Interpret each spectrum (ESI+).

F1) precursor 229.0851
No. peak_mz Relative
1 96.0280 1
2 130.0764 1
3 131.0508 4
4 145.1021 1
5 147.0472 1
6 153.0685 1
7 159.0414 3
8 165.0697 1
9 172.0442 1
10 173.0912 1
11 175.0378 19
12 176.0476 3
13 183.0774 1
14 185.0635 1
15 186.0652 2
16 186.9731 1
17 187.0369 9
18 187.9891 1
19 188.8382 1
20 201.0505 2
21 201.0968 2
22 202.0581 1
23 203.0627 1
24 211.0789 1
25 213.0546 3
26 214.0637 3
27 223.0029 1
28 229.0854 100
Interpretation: Ion C14H13O3+, likely [M+H]+ of C14H12O3; structure open. Likely class: Coumarins and derivatives. This scan alone may not settle the call. Observed at 10.5 min.
Candidates for C14H12O3 [M+H]+, with the chance of each: Seselin, CC1(C)C=Cc2c(ccc3ccc(=O)oc23)O1, p=8% | angenomalin, C=C(C)C1Cc2c(ccc3ccc(=O)oc23)O1, p=7% | something else, p=85%
Peak assignments: 145.1021: C11H13+ (C3O3 lost) | 153.0685: C12H9+ (C2H4O3 lost) | 165.0697: C13H9+ (CH2O2 + H2O lost) | 175.0378: C10H7O3+ (C4H6 lost) | 213.0546: C13H9O3+ (CH4 lost) | 229.0854: C14H13O3+ precursor

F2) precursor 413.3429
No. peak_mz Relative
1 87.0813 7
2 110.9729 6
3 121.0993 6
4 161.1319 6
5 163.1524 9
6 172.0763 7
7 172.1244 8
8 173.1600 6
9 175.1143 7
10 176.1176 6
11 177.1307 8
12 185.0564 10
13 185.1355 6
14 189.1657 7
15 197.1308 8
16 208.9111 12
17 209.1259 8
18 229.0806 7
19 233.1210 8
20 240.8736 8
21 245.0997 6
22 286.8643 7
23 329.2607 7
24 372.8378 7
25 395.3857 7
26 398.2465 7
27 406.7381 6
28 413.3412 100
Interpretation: Best ion formula, uncertain: C28H45O2+. This scan alone may not settle the call. Observed at 10.5 min.

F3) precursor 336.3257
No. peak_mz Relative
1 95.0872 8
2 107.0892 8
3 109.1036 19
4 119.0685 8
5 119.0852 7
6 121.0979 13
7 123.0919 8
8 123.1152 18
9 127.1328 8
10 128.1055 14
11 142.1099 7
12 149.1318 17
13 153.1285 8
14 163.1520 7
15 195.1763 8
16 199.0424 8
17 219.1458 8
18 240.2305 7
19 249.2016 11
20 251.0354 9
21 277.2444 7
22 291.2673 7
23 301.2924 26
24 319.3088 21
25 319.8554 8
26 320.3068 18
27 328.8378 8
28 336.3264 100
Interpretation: Ion formula C22H42NO+; adduct and structure open. This scan alone may not settle the call. Observed at 10.7 min.

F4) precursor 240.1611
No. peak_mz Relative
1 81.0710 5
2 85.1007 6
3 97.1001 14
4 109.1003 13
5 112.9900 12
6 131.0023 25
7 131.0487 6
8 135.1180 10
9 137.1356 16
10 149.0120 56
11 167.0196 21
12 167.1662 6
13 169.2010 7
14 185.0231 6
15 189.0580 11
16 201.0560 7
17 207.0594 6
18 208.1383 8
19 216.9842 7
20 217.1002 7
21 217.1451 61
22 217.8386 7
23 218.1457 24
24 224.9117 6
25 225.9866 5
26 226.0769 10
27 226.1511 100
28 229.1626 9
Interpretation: By mass alone: 135.1180 C10H15+, 85.1007 C6H13+, 81.0710 C6H9+. No confident formula. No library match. Observed at 10.4 min.

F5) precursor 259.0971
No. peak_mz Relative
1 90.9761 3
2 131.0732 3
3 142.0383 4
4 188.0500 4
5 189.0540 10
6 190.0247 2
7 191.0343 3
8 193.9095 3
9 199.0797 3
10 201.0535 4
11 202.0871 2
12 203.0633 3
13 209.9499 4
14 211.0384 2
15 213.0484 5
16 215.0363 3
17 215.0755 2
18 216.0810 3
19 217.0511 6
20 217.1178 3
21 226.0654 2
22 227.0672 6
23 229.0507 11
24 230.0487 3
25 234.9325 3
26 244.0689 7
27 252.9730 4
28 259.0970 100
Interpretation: Tentatively Xanthoxyletin, COc1c2c(cc3oc(=O)ccc13)OC(C)(C)C=C2 or a related isomer (C15H14O4, [M+H]+). Observed at 10.7 min.

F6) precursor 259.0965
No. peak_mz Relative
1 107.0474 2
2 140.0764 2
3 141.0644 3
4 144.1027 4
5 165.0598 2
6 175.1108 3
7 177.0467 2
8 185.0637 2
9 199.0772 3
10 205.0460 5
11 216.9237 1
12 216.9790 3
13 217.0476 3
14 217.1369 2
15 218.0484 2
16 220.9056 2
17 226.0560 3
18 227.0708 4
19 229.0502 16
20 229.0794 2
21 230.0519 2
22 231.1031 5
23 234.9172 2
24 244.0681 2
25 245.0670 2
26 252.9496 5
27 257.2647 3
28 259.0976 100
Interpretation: Ion formula C15H15O4+; adduct and structure open. Observed at 10.7 min.

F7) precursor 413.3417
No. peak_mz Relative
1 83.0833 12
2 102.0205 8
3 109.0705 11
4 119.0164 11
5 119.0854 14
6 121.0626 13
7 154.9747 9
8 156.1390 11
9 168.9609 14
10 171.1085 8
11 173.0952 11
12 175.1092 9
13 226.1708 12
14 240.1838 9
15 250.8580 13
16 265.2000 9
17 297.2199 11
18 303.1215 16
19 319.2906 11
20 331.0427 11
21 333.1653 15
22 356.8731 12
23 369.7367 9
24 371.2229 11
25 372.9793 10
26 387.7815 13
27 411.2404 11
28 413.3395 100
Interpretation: Best ion formula, uncertain: C28H45O2+. This scan alone may not settle the call. Some main peaks are unassigned, so the spectrum may be mixed. Observed at 10.5 min.

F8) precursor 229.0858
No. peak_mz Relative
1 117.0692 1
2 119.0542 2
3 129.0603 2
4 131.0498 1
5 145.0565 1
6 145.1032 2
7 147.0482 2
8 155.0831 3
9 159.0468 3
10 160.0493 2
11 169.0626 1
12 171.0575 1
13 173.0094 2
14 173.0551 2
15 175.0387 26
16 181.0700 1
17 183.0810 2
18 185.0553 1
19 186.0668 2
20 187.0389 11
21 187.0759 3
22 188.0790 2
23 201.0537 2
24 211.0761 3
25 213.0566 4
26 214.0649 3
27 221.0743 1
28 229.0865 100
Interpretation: Ion C14H13O3+, likely [M+H]+ of C14H12O3; structure open. This scan alone may not settle the call. Observed at 10.7 min.
Candidates for C14H12O3 [M+H]+, with the chance of each: Seselin, CC1(C)C=Cc2c(ccc3ccc(=O)oc23)O1, p=8% | angenomalin, C=C(C)C1Cc2c(ccc3ccc(=O)oc23)O1, p=7% | something else, p=85%
Peak assignments: 117.0692: C9H9+ | 131.0498: C9H7O+ (C5H6O2 lost) | 175.0387: C10H7O3+ (C4H6 lost) | 183.0810: C13H11O+ (CH2O2 lost) | 187.0389: C11H7O3+ (C3H6 lost) | 187.0759: C12H11O2+ (C2H2O lost) | 201.0537: C12H9O3+ (C2H4 lost) | 211.0761: C14H11O2+ (H2O lost) | 229.0865: C14H13O3+ precursor

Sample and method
Species: Citrus sinensis
Instrument: maXis 4G
Preparation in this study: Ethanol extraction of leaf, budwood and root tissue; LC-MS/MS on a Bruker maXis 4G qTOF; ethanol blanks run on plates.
Run details: setting: orchard grove; health: Sick; material: Roots; extract: ethanol; genotype: rootstock 897 (Cleo x Flying Dragon Trifoliate); strain: Ruby Red scion; disease rating: 4
Title: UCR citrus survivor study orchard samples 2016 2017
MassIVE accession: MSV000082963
